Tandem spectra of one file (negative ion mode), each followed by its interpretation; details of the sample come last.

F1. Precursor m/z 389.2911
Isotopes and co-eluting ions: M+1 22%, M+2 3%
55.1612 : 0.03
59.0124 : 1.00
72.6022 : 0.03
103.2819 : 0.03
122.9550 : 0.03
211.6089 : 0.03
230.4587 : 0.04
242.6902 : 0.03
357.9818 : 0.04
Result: Ion formula probably C21H41O6-. tR 4.9 min. Energy setting: 32.5.

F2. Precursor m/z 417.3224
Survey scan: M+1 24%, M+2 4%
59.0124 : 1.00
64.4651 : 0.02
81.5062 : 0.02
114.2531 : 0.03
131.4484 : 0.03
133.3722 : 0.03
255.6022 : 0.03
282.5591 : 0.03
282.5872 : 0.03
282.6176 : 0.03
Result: Ion formula probably C23H45O6-. A better scan would help confirm this. tR 4.9 min. Energy setting: 32.5.

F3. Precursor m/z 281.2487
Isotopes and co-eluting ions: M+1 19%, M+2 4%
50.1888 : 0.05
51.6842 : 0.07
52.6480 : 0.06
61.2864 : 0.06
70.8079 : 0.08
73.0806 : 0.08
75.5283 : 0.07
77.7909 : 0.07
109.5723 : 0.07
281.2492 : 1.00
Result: Ion formula C18H33O2-; adduct and structure open. A better scan would help confirm this. tR 4.9 min. Energy setting: 32.5.

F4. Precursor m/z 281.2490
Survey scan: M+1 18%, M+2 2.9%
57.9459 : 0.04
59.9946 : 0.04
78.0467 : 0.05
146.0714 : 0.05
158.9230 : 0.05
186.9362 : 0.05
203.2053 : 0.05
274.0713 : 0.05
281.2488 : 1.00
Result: A weak lead: FA 18:1, C18H34O2, [M-H]-. tR 4.8 min. Energy setting: 32.5.

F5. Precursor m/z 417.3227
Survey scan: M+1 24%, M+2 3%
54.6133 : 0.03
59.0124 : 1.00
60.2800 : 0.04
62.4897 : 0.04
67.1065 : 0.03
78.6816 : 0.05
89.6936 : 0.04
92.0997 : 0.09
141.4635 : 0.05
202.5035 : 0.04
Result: Ion formula probably C23H45O6-. tR 4.8 min. Energy setting: 32.5.

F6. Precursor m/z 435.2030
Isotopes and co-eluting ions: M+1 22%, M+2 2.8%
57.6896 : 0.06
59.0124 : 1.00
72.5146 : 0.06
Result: Ion formula probably C23H31O8-. A better scan would help confirm this. tR 4.4 min. Energy setting: 32.5.

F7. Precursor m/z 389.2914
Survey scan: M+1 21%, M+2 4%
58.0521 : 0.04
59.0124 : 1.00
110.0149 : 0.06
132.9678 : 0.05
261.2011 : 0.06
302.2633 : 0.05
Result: Ion formula probably C21H41O6-. A better scan would help confirm this. tR 4.8 min. Energy setting: 32.5.

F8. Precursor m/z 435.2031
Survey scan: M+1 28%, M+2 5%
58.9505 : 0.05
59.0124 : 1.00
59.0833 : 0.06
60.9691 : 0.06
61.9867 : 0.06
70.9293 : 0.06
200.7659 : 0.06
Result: Ion formula probably C23H31O8-. A better scan would help confirm this. tR 4.6 min. Energy setting: 32.5.

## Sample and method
Sample origin: Homo sapiens
Acquired on: Thermo Q Exactive Orbitrap
Preparation in this study: Frozen cell pellets extracted with cold methanol (2 million cells/mL), vortexed 30 min at 4 C, centrifuged. Reversed-phase C18 UHPLC on Q Exactive Orbitrap, positive and negative ion modes, full MS 125-1500 m/z plus top 10 MS2.
Strain: A375
Material: melanoma cells
Method: negative ion mode, C18 reversed phase
Extract: methanol
Sample: chromatography: Reversed phase; Phenomenex Kinetex C18 (30 x 2.1mm,1.7 um)
Project: Ranolazine induced metabolic rewiring improves melanoma responses to targeted therapy and immunotherapy - lipidomics
